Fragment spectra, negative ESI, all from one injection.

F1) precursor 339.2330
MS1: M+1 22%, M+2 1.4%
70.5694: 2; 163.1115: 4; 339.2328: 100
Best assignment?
The ion is C23H31O2-. This scan alone may not settle the call. Elutes at 14.4 min. Energy setting: 21.5.

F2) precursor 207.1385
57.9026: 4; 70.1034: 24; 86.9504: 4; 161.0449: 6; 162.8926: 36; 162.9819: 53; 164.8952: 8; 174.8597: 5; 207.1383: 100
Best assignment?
Likely inorganic or metal-containing ion. The spectrum may be mixed. Elutes at 14.4 min. Energy setting: 21.5.

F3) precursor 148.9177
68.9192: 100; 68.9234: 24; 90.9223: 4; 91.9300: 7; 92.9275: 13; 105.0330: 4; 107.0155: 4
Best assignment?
Likely inorganic or metal-containing ion. The spectrum may be mixed. Elutes at 14.4 min. Energy setting: 21.5.

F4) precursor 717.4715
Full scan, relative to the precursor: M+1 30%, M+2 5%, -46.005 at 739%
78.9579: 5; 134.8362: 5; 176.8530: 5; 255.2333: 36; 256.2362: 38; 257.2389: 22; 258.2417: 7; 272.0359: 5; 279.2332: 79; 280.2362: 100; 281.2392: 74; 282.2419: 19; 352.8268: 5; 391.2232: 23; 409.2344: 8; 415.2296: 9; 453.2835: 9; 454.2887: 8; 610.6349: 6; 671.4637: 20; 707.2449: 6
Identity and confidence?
The ion is C38H70O10P-. Likely class: Glycerophospholipids. This scan alone may not settle the call. Elutes at 14.4 min. Energy setting: 21.5.
Peak formulas, by exact mass: m/z 255.2333 C16H31O2-; m/z 279.2332 C18H31O2-; m/z 671.4637 C37H68O8P-

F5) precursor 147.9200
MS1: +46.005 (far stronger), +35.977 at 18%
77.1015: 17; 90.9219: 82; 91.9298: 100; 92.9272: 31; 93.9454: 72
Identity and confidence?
Likely inorganic or metal-containing ion. Elutes at 14.4 min. Energy setting: 21.5.

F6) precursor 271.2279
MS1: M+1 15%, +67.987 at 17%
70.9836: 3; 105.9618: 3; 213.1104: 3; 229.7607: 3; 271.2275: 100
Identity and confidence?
Tentative composition C16H31O3-. Elutes at 14.4 min. Energy setting: 21.5.

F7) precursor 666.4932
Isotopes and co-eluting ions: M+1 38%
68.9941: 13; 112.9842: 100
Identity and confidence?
Tentative composition C36H69NNaO8-. This ion alone may not settle the call. Elutes at 14.4 min. Energy setting: 21.5.

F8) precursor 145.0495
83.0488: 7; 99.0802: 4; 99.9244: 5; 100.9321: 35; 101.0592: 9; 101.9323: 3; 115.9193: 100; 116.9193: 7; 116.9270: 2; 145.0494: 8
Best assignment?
Likely inorganic or metal-containing ion. The spectrum may be mixed. Elutes at 14.4 min. Energy setting: 21.5.

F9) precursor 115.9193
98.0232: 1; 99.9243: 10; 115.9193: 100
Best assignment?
Likely inorganic or metal-containing ion. Elutes at 14.4 min. Energy setting: 21.5.

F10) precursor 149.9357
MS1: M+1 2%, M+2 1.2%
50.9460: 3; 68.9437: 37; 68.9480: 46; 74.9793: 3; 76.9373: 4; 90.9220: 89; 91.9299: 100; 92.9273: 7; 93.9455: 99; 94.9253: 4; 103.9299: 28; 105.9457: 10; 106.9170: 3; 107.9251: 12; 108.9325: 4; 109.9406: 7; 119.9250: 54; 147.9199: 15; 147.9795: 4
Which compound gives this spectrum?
Likely inorganic or metal-containing ion. Elutes at 14.4 min. Energy setting: 21.5.

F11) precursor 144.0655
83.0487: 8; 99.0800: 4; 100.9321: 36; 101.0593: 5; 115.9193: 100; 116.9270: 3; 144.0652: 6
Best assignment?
Likely inorganic or metal-containing ion. Elutes at 14.4 min. Energy setting: 21.5.

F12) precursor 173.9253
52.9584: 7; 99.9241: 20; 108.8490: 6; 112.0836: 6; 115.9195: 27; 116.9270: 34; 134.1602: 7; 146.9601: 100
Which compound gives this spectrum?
Likely inorganic or metal-containing ion. Elutes at 14.4 min. Energy setting: 21.5.

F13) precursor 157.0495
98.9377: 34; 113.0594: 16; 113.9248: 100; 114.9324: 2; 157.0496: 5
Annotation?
Likely inorganic or metal-containing ion. The spectrum may be mixed. Elutes at 14.4 min. Energy setting: 21.5.

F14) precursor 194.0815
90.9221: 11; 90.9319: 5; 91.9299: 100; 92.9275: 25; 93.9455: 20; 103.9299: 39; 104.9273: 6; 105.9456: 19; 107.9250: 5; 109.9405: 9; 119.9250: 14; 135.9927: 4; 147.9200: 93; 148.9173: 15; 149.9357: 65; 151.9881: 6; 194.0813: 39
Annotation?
Likely inorganic or metal-containing ion. The spectrum may be mixed. Elutes at 14.4 min. Energy setting: 21.5.

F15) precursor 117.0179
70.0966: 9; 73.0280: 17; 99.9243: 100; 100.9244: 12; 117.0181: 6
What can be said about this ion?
Likely inorganic or metal-containing ion. The spectrum may be mixed. Elutes at 14.4 min. Energy setting: 21.5.

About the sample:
Sample origin: Solanum lycopersicum
MS platform: Thermo Q Exactive Plus Orbitrap
Strain: Moneymaker
Method: C30 reversed phase, negative mode
Material: roots
Treatment: control (no waterlogging)
Extract: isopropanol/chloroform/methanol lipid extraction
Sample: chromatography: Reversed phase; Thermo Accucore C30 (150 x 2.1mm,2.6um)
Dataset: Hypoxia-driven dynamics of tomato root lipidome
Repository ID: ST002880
